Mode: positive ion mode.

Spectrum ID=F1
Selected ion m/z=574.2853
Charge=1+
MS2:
(81.0701, 13) "C6H9+";(84.0809, 19) "C5H10N+";(86.0966, 12) "C5H12N+";(99.0440, 22) "C5H7O2+";(102.0913, 12) "C5H12NO+";
(110.0715, 3);(115.0386, 12) "C5H7O3+";(120.0806, 7) "C8H10N+";(123.1168, 37) "C9H15+";(129.1021, 2);
(145.0493, 3);(159.0653, 100) "C7H11O4+";(216.1232, 87) "C10H18NO4+";(244.1304, 3);(302.1491, 3);
(360.1655, 82) "C16H26NO8+";(386.1775, 3);(574.2837, 53) "precursor"
Result: Best ion formula, uncertain: C27H44NO12+. Retention 2.9 min.

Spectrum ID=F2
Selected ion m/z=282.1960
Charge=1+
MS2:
(84.0809, 3);(86.0964, 3);(96.0806, 2);(109.0762, 3);(113.0597, 3);
(123.0916, 100) "C7H11N2+";(165.1023, 2);(172.1120, 4) "C12H14N+";(183.1491, 5);(186.1277, 38) "C13H16N+";
(187.1356, 3);(193.0973, 3);(212.1433, 2);(255.1854, 29) "C17H23N2+";(282.1956, 32) "precursor"
Result: The ion is C18H24N3+. A better scan would help confirm this. Retention 2.4 min.

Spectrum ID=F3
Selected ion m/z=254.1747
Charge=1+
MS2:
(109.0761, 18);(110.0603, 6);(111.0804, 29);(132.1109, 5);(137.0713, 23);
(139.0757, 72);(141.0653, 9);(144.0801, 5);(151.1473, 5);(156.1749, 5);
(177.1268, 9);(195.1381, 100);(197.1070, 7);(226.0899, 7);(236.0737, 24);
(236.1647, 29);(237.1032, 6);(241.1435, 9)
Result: Neutral losses: H2O to 236.1647. Ranked ion formulas (unconfirmed): C14H24NO3+ (49% of fragment height). Top candidate: [M+H]+ of C14H23NO3. Under C14H24NO3+: peaks explained: 236.1647 C14H22NO2+, 195.1381 C12H19O2+, 177.1268 C12H17O+, 156.1749 C10H22N+, 151.1473 C11H19+, 139.0757 C8H11O2+, 111.0804 C7H11O+, 110.0603 C6H8NO+. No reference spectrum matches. Retention 2.9 min.

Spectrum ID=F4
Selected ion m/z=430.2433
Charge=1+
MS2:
(81.0699, 7) "C6H9+";(84.0808, 6) "C5H10N+ tetrahydropyridinium (piperidine type)";(99.0439, 6) "C5H7O2+";(102.0912, 8) "C5H12NO+";(115.0388, 11) "C5H7O3+ (*C(=O)CCC(=O)OC)";
(123.1167, 23) "C9H15+";(159.0651, 26) "C7H11O4+ (*CCOC(=O)CCC(=O)OC)";(176.0916, 4) "C7H14NO4+";(216.1230, 100) "C10H18NO4+";(242.1384, 4) "C12H20NO4+";
(430.2432, 31) "precursor"
Result: [M+H]+ of C21H35NO8, probably COC(=O)CCC(=O)OCCN1C(C)(C)CC(OC(=O)CCC(=O)OC)CC1(C)C. Retention 2.4 min.
Ranked candidates for C21H35NO8 [M+H]+: COC(=O)CCC(=O)OCCN1C(C)(C)CC(OC(=O)CCC(=O)OC)CC1(C)C (0.78) | not listed (0.22)

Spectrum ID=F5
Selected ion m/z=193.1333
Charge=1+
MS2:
(80.0496, 2) "C5H6N+";(82.0652, 1) "C5H8N+";(94.0650, 1) "C6H8N+";(120.0807, 2) "C8H10N+";(123.0915, 1) "C7H11N2+";
(134.0961, 1) "C9H12N+";(137.0709, 2) "C7H9N2O+";(137.1072, 1) "C8H13N2+";(148.1120, 1) "C10H14N+";(150.0787, 5) "C8H10N2O+•";
(150.1275, 2) "C10H16N+";(151.0866, 13) "C8H11N2O+";(151.1227, 1) "C9H15N2+";(165.1019, 1) "C9H13N2O+";(165.1387, 2) "C10H17N2+";
(176.1071, 1) "C11H14NO+";(176.1433, 12);(193.1335, 100) "precursor"
Result: Ion C11H17N2O+, likely [M+H]+ of C11H16N2O; structure open. Retention 2.5 min.
Ranked candidates for C11H16N2O [M+H]+: Le-pyrrolopyrazine B, CC(C)Cc1ncc2n(c1=O)CCC2 (0.20) | 3-propan-2-yl-3,4,6,7-tetrahydro-1H-quinoxalin-2-one, CC(C)C1NC2=CCCC=C2NC1=O (0.03) | not listed (0.77)

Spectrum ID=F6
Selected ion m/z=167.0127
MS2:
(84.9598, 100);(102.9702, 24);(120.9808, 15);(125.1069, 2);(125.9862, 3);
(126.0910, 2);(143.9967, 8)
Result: Likely inorganic or metal-containing ion. Retention 2.4 min.

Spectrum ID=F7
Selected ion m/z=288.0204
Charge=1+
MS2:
(92.0494, 4);(93.0527, 5);(108.0443, 37) "C6H6NO+";(109.0477, 37);(110.0598, 3);
(111.0634, 3);(132.0136, 4);(133.0177, 2);(156.0113, 80) "C6H6NO2S+ (*S(=O)(=O)c1ccc(N)cc1)";(157.0148, 100);
(158.0066, 11);(159.0102, 14) "C6H7O3S+";(288.0200, 38) "precursor"
Result: [M+H]+ of C10H10ClN3O3S, probably Cc1onc(NS(=O)(=O)c2ccc(N)cc2)c1Cl. Retention 2.3 min.
Ranked candidates for C10H10ClN3O3S [M+H]+: Cc1onc(NS(=O)(=O)c2ccc(N)cc2)c1Cl (0.73) | not listed (0.27)

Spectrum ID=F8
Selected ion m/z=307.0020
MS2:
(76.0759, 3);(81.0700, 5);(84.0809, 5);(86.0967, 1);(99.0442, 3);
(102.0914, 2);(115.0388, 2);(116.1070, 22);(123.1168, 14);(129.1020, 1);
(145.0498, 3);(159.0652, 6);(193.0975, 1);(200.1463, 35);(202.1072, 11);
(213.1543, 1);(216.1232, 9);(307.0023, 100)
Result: The ion is C10H9ClN4NaO2S+. Another ion of the same compound would help confirm this. Retention 2.2 min.

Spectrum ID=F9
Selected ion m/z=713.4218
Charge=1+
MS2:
(81.0700, 11) "C6H9+";(84.0809, 33) "C5H10N+";(86.0965, 2);(99.0440, 6) "C5H7O2+";(102.0913, 8) "C5H12NO+";
(110.0965, 2);(115.0390, 10) "C5H7O3+";(123.1168, 32) "C9H15+";(136.0756, 6) "C8H10NO+";(159.0652, 26) "C7H11O4+";
(166.1591, 9) "C11H20N+";(202.1072, 8) "C9H16NO4+";(216.1231, 100) "C10H18NO4+";(242.1382, 6) "C12H20NO4+";(285.1806, 10) "C14H25N2O4+";
(298.2007, 43) "C16H28NO4+";(499.3010, 14) "C25H43N2O8+";(713.4228, 40) "precursor"
Result: Best ion formula, uncertain: C36H61N2O12+. Retention 2.5 min.

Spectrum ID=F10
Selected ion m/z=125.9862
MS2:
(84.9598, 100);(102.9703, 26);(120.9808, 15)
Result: Likely calcium adduct ion: CaC3H4NO2+. Retention 3.0 min.

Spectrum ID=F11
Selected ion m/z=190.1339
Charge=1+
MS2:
(91.0542, 5) "C7H7+";(93.0448, 2) "C5H5N2+";(96.0445, 1);(117.0704, 1);(120.0555, 6) "C6H6N3+";
(120.0813, 1);(121.9664, 1);(130.0651, 30) "C9H8N+";(131.0492, 11);(131.0855, 3) "C10H11+";
(133.0636, 5) "C7H7N3+•";(134.0709, 1);(147.0791, 1);(162.0911, 1);(163.1235, 1);
(172.0755, 6);(172.1128, 1);(190.1341, 100) "precursor"
Result: Best ion formula, uncertain: C11H16N3+. Retention 3.0 min.

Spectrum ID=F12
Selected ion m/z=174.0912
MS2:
(88.0394, 1);(91.0543, 2) "C7H7+";(96.0444, 1) "C5H6NO+";(115.0543, 1);(118.0862, 21);
(129.0697, 14) "C10H9+";(131.0731, 3);(131.0854, 9) "C10H11+";(132.0807, 7) "C9H10N+";(146.0962, 2) "C10H12N+";
(156.0807, 2) "C11H10N+";(157.0647, 2) "C11H9O+";(159.0676, 2);(174.0912, 100) "precursor"
Result: Ion C11H12NO+, likely [M+H]+ of C11H11NO; structure open. Retention 2.8 min.

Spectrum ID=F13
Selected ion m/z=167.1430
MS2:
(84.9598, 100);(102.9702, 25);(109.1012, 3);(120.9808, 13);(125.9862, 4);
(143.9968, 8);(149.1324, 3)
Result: The ion is C11H19O+. A better scan would help confirm this. Much of the strong signal is not assigned to this ion. Retention 3.0 min.

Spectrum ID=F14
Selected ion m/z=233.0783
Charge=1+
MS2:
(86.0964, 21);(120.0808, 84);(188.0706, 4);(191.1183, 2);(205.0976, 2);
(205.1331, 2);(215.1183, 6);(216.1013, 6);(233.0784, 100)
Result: Small ions: 86.0964 C5H12N+. No confident formula. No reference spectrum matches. Retention 2.7 min.

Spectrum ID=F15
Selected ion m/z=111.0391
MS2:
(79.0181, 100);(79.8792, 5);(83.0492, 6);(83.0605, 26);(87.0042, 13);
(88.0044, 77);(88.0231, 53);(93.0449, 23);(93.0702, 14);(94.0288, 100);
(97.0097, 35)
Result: No confident formula. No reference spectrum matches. Retention 2.9 min.

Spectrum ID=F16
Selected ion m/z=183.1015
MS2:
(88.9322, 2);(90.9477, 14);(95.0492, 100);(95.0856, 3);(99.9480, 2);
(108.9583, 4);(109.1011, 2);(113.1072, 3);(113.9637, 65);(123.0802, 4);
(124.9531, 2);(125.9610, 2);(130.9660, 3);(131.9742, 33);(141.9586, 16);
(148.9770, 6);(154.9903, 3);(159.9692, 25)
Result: Best ion formula, uncertain: C10H15O3+. Possibly formed in the source. Much of the strong signal is not assigned to this ion. Retention 2.4 min.

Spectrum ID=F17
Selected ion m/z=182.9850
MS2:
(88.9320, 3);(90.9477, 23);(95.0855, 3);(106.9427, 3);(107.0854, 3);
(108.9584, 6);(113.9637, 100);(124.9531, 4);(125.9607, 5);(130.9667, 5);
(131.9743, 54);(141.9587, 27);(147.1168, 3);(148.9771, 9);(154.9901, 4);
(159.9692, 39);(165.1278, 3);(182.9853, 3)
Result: Likely inorganic or metal-containing ion. Retention 3.1 min.

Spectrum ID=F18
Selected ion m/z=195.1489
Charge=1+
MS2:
(84.0809, 3) "C5H10N+";(89.0596, 2);(107.0853, 2) "C8H11+";(121.1013, 1) "C9H13+";(125.1070, 2) "C7H13N2+";
(135.1170, 1) "C10H15+";(136.0475, 3);(136.1120, 3) "C9H14N+";(137.0959, 2) "C9H13O+";(138.0661, 10);
(139.0865, 2) "C7H11N2O+";(150.1280, 2) "C10H16N+";(153.1020, 2) "C8H13N2O+";(153.1389, 2) "C9H17N2+";(177.1273, 2);
(178.1226, 2) "C11H16NO+";(180.1258, 2) "C10H16N2O+•";(195.1492, 100) "precursor"
Result: Best ion formula, uncertain: C11H19N2O+. Retention 2.7 min.

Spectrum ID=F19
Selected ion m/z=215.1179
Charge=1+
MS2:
(81.0701, 3) "C6H9+";(86.0963, 2);(91.0541, 19) "C7H7+";(95.0853, 2) "C7H11+";(105.0697, 1) "C8H9+";
(121.1010, 1) "C9H13+";(124.0629, 7) "C6H8N2O+•";(137.0706, 5) "C7H9N2O+";(170.0962, 7) "C12H12N+";(170.1539, 10);
(172.1118, 1) "C12H14N+";(174.0907, 4) "C11H12NO+";(176.9383, 2);(187.1220, 2) "C12H15N2+";(188.1425, 7);
(198.1274, 6);(198.1482, 3);(215.1180, 100) "precursor"
Result: Ion C13H15N2O+, likely [M+H]+ of C13H14N2O; structure open. Retention 2.7 min.

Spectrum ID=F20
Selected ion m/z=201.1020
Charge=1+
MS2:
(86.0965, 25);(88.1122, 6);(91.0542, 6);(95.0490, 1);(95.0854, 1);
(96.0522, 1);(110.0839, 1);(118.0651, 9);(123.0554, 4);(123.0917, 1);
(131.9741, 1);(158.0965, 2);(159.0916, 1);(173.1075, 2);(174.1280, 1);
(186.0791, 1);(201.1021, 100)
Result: Ion C12H13N2O+, likely [M+H]+ of C12H12N2O; structure open. Retention 2.4 min.

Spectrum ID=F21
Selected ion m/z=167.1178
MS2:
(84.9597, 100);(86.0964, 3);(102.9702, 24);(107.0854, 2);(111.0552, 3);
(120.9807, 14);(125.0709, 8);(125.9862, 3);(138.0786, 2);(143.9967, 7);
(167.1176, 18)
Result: Best ion formula, uncertain: C9H15N2O+. A better scan would help confirm this. Much of the strong signal is not assigned to this ion. Retention 2.6 min.

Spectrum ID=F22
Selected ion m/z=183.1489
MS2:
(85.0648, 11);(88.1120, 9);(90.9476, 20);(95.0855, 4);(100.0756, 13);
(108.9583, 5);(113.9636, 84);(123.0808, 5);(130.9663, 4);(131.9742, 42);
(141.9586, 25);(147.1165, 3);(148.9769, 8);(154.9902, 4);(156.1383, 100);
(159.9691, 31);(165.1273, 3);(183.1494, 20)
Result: The ion is C10H19N2O+. A better scan would help confirm this. Much of the strong signal is not assigned to this ion. Retention 2.7 min.

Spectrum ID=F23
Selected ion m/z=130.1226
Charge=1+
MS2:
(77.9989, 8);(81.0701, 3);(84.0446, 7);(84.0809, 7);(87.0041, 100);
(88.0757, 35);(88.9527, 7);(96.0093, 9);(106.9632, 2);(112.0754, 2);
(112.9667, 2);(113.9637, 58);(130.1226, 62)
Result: Ion C7H16NO+, likely [M+H]+ of C7H15NO; structure open. Retention 2.2 min.

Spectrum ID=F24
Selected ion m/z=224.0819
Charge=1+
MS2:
(113.9636, 13);(131.9744, 3);(137.9643, 3);(141.9586, 16);(153.9594, 5);
(155.9749, 21);(156.9826, 3);(159.9693, 20);(177.9565, 18);(178.1226, 10);
(179.0602, 43) "C12H7N2+";(189.1277, 4);(197.0713, 10) "C12H9N2O+";(200.9726, 12);(206.1173, 7);
(206.1548, 3);(207.0552, 100) "C13H7N2O+";(224.0826, 96) "precursor"
Result: Tentatively phenazine-1-carboxamide, NC(=O)c1cccc2nc3ccccc3nc12 (C13H9N3O, [M+H]+). A better scan would help confirm this. Retention 3.0 min.
Ranked candidates for C13H9N3O [M+H]+: phenazine-1-carboxamide, NC(=O)c1cccc2nc3ccccc3nc12 (0.61) | not listed (0.39)

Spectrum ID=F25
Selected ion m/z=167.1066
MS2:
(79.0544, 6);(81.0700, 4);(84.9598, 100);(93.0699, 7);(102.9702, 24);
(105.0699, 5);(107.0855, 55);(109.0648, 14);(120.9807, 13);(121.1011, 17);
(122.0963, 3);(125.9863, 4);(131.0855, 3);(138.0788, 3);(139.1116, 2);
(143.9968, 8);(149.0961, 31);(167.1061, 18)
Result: The ion is C10H15O2+. Possibly formed in the source. Retention 2.2 min.

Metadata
Source: Homo sapiens
MS platform: Q Exactive
Study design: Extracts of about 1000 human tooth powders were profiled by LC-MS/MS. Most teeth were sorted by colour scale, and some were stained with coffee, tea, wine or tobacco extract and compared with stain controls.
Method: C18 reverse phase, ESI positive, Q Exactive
Extract: methanol-water (1:1)
Material: tooth powder
Clinical group: no disease reported
Study: phase2 1000 teeth
